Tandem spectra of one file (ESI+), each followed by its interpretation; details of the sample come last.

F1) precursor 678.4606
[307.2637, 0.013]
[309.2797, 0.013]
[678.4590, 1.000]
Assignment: Tentative composition C39H60N5O5+. This scan alone may not settle the call. Estimated probability 0.69. Retention 23.3 min.
Annotated peaks: 307.2637 = C20H35O2+ | 309.2797 = C20H37O2+ | 678.4590 = C39H60N5O5+ (precursor)

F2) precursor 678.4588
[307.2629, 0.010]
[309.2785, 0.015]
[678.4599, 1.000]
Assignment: Tentative composition C39H60N5O5+. This scan alone may not settle the call. Estimated probability 0.70. Retention 23.3 min.
Annotated peaks: 307.2629 = C20H35O2+ | 309.2785 = C20H37O2+ | 678.4599 = C39H60N5O5+ (precursor)

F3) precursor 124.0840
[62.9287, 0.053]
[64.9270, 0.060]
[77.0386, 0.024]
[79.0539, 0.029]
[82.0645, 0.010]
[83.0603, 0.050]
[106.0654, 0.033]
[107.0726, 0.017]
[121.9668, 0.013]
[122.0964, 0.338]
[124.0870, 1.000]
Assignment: Unknown. Retention 23.3 min.

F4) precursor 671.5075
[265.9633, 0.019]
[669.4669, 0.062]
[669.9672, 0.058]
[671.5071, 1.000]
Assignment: Reads as inorganic or metal-containing ion. Estimated probability 0.80. Retention 23.4 min.

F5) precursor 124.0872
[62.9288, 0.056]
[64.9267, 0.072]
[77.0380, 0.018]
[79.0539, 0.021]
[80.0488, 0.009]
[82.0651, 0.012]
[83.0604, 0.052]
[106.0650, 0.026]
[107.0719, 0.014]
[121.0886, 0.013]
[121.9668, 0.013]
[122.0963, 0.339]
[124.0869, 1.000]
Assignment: Tentative composition C6H10N3+. Retention 23.5 min.

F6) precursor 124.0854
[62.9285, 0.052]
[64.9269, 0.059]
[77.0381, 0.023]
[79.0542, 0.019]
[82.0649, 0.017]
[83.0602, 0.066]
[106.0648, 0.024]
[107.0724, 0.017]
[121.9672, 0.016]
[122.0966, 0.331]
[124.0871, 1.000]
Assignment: Small ions: 83.0602 C4H7N2+, 82.0649 C5H8N+, 79.0542 C6H7+, 77.0381 C6H5+. Retention 23.6 min.

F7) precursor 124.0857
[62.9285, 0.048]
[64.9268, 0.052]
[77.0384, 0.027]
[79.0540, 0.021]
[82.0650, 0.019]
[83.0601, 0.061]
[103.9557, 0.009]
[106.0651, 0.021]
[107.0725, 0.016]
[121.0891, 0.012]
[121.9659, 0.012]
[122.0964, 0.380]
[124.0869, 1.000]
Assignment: Small ions: 83.0601 C4H7N2+, 79.0540 C6H7+, 77.0384 C6H5+. Retention 23.6 min.

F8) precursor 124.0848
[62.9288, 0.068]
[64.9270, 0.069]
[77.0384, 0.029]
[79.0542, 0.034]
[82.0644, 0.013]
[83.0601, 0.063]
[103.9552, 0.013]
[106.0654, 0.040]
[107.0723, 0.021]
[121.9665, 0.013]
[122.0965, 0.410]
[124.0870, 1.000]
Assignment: Small ions: 83.0601 C4H7N2+, 77.0384 C6H5+. Retention 23.8 min.

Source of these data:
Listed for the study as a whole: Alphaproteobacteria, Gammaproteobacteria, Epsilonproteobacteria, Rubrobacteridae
Mass spectrometer: maXis
Material: bacterial cells
Method: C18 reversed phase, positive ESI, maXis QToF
Extract: acetone extract of biomass
Study: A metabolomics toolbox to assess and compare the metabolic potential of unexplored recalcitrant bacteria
